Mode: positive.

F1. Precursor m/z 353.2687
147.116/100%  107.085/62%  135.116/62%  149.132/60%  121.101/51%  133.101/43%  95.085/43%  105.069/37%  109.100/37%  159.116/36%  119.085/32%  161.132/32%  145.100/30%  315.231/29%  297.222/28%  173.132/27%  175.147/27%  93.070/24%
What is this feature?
C21H37O4+; most likely C21H36O4 as [M+H]+. No structure assigned. Confidence 0.83. Eluted at 5.6 min.

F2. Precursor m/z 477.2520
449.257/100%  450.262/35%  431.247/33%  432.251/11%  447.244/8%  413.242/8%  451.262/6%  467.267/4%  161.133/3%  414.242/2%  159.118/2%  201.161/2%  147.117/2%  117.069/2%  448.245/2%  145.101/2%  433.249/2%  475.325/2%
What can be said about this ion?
Mass differences fit CO to 449.257, CH2O2 to 431.247. No confident formula. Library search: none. Eluted at 6.2 min.

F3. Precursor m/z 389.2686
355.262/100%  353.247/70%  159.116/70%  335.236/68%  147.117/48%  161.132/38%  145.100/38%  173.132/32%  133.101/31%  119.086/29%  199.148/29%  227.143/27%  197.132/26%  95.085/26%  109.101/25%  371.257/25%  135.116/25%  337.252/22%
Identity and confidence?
Mass differences fit H2O to 371.257, 2 H2O to 353.247, 3 H2O to 335.236. Composition C24H37O4+; not identified further. Likely class: Steroids and steroid derivatives. Confidence 1.00. Eluted at 5.6 min.

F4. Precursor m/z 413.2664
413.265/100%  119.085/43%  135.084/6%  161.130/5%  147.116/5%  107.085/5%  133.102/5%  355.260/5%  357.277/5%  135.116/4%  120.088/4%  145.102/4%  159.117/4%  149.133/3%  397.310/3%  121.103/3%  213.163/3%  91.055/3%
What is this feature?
Ion formula probably C26H37O4+. Confidence 0.66. Eluted at 6.5 min.

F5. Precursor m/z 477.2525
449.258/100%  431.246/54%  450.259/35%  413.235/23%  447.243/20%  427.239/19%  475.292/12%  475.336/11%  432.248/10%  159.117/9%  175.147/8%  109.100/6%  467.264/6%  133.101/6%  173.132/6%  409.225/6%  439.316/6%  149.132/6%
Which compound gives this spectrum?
Mass differences fit CO to 449.258, CH2O2 to 431.246, CH2O2 + H2O to 413.235. By mass alone: 173.132 C13H17+, 159.117 C12H15+, 149.132 C11H17+, 133.101 C10H13+. No confident formula. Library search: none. Eluted at 6.2 min.

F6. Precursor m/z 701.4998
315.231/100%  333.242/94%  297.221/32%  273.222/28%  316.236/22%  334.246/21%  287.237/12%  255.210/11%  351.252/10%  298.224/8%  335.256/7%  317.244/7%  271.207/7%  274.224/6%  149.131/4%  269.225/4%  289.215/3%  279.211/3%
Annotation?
Ion formula probably C42H69O8+. Confidence 0.78. Eluted at 5.8 min.

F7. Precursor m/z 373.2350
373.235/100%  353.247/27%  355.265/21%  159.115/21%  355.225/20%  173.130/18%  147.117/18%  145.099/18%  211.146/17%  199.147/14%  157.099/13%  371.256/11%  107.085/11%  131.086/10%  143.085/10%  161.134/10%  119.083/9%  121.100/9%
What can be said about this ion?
Ion formula probably C21H34NaO4+. Eluted at 5.0 min.

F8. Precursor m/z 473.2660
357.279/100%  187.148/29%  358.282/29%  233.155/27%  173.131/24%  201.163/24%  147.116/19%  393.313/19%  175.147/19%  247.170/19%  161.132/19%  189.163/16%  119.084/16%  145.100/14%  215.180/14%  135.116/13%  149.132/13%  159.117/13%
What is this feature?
By mass alone: 161.132 C12H17+, 147.116 C11H15+, 145.100 C11H13+, 135.116 C10H15+, 119.084 C9H11+. Candidate ion formulas, none certain: C23H41N2O6S+ (score 0.15, explains 95%). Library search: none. Eluted at 5.9 min.

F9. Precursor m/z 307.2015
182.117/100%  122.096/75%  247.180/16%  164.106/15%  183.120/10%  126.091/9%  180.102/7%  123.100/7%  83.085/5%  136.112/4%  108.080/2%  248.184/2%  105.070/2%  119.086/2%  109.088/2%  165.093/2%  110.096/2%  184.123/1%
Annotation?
Mass differences fit C2H4O2 to 247.180. Ion formula probably C17H27N2O3+. Confidence 0.51. Eluted at 5.2 min.

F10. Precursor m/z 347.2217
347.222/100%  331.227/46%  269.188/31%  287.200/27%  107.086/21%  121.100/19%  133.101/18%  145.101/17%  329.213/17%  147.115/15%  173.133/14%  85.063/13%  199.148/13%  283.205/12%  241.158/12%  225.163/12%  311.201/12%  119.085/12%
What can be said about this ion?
Mass differences fit 2 H2O to 311.201, C2H4O2 to 287.200, CH2O2 + H2O to 283.205. Composition C21H31O4+; not identified further. Confidence 0.99. Eluted at 6.2 min.
Possible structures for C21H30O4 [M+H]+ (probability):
- 21-hydroxy-5beta-pregnane-3,11,20-trione, CC12CC(=O)C3C(CCC4CC(=O)CCC43C)C1CCC2C(=O)CO (0.07)
- 17alpha-hydroxy-5alpha-pregnan-3,11,20-trione, CC(=O)C1(O)CCC2C3CCC4CC(=O)CCC4(C)C3C(=O)CC21C (0.04)
- CC12CCC3C4(C)CCCC(C)(C(=O)O)C4CCC3(C1)C(C=O)C2=O (0.03)
- none of these (0.86)

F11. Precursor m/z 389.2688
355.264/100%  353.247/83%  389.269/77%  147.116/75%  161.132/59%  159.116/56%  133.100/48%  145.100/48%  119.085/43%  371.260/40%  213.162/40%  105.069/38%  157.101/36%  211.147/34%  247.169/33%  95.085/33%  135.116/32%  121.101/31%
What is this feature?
Mass differences fit 2 H2O to 353.247. Composition C24H37O4+; not identified further. Likely class: Steroids and steroid derivatives. Confidence 0.99. Eluted at 5.9 min.

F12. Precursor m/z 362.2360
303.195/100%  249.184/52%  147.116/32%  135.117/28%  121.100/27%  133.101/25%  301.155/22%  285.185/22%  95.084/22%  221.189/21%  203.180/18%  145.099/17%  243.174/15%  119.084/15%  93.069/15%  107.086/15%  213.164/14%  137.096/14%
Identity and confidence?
By mass alone: 147.116 C11H15+, 135.117 C10H15+, 133.101 C10H13+, 121.100 C9H13+, 95.084 C7H11+. No confident formula. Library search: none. Eluted at 5.5 min.

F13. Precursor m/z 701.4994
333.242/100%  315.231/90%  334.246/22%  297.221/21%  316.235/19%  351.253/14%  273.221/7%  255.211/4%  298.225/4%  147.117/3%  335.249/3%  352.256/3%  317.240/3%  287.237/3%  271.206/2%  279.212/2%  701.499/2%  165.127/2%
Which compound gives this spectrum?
Ion formula probably C42H69O8+. Likely class: Steroids and steroid derivatives. Confidence 0.78. Eluted at 6.1 min.

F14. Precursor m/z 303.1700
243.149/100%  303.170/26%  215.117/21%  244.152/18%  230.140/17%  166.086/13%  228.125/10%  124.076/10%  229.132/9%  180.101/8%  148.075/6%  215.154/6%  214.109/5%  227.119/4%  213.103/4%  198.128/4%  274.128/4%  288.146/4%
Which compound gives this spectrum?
Mass differences fit C2H4O2 to 243.149. [M+H]+ of C17H22N2O3; a weak lead is CCC1=C(C)C(=O)NC1=Cc1[nH]c(C)c(CCC(=O)O)c1C or something close to it. Likely class: Tetrapyrroles and derivatives. Confidence 0.52. Eluted at 5.6 min.
Possible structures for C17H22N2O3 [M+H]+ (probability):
- CCC1=C(C)C(=O)NC1=Cc1[nH]c(C)c(CCC(=O)O)c1C (0.20)
- CCC1=C(CC)C(=Cc2[nH]cc(CCC(=O)O)c2C)NC1=O (0.04)
- CCC1=C(C)C(=O)NC1=Cc1cc(C)c(CCCC(=O)O)[nH]1 (0.03)
- none of these (0.73)

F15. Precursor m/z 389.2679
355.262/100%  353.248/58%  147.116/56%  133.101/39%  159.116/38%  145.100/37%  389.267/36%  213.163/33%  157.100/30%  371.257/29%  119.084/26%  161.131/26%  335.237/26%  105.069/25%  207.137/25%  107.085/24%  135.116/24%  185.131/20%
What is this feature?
Mass differences fit H2O to 371.257, 3 H2O to 335.237. Composition C24H37O4+; not identified further. Likely class: Steroids and steroid derivatives. Confidence 0.99. Eluted at 5.9 min.

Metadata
Species: Rattus norvegicus
Mass spectrometer: impact
Method: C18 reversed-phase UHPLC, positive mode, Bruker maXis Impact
Material: cecal content
Accession: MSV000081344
